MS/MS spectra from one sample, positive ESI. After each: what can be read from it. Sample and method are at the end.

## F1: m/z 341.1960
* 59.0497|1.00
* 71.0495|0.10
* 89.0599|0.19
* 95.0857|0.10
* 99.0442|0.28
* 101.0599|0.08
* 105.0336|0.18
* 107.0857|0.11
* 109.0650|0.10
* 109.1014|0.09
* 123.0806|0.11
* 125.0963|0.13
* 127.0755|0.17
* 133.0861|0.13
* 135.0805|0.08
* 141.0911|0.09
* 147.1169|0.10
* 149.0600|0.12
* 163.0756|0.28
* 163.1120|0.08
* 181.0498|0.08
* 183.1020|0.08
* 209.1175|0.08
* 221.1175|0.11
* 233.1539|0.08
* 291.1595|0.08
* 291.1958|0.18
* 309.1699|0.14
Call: C18H29O6+; most likely C18H28O6 as [M+H]+. No structure assigned. (p = 0.81). RT 157 s.
Annotated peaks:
309.1699 = C17H25O5+
291.1595 = C17H23O4+
233.1539 = C15H21O2+
221.1175 = C13H17O3+
209.1175 = C12H17O3+
183.1020 = C10H15O3+
181.0498 = C9H9O4+
163.1120 = C11H15O+
163.0756 = C10H11O2+
149.0600 = C9H9O2+
147.1169 = C11H15+
141.0911 = C8H13O2+
135.0805 = C9H11O+
133.0861 = C6H13O3+
127.0755 = C7H11O2+
125.0963 = C8H13O+
123.0806 = C8H11O+
109.1014 = C8H13+
109.0650 = C7H9O+
107.0857 = C8H11+
105.0336 = C7H5O+
101.0599 = C5H9O2+
99.0442 = C5H7O2+
95.0857 = C7H11+
89.0599 = C4H9O2+
71.0495 = C4H7O+
59.0497 = C3H7O+

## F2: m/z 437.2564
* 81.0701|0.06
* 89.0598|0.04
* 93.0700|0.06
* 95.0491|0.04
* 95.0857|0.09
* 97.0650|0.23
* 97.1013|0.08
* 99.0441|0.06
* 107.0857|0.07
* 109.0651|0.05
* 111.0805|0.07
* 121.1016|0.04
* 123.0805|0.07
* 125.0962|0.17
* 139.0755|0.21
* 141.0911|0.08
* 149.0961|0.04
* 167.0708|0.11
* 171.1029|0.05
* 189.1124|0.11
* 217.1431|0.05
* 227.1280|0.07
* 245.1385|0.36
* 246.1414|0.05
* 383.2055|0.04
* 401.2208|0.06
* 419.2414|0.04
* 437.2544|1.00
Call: Best ion formula, uncertain: C24H38NO4S+. What was isolated is the M+1 isotope of that ion. (p = 0.74). RT 157 s.

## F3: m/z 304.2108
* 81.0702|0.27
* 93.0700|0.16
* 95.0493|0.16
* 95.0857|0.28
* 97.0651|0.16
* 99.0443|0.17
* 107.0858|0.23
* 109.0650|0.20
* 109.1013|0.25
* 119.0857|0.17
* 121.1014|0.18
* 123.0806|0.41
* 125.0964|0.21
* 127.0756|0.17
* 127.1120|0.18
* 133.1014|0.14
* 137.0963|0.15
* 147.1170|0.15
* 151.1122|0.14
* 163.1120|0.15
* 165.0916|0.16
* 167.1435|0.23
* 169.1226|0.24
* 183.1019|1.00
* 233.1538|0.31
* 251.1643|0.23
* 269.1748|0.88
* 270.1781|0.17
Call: C15H30NO5+; most likely C15H26O5 as [M+NH4]+. No structure assigned. (p = 0.77). RT 157 s.
Annotated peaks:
269.1748 = C15H25O4+
251.1643 = C15H23O3+
233.1538 = C15H21O2+
169.1226 = C10H17O2+
167.1435 = C11H19O+
165.0916 = C10H13O2+
163.1120 = C11H15O+
151.1122 = C10H15O+
147.1170 = C11H15+
137.0963 = C9H13O+
133.1014 = C10H13+
127.1120 = C8H15O+
127.0756 = C7H11O2+
125.0964 = C8H13O+
123.0806 = C8H11O+
121.1014 = C9H13+
119.0857 = C9H11+
109.1013 = C8H13+
109.0650 = C7H9O+
107.0858 = C8H11+
99.0443 = C5H7O2+
97.0651 = C6H9O+
95.0857 = C7H11+
95.0493 = C6H7O+
93.0700 = C7H9+
81.0702 = C6H9+

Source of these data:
Organism or sample type: Homo sapiens
Acquired on: Q Exactive
Extract: ethanol-water (9:1)
Method: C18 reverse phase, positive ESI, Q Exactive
Material: feces
Time: day 4
Accession: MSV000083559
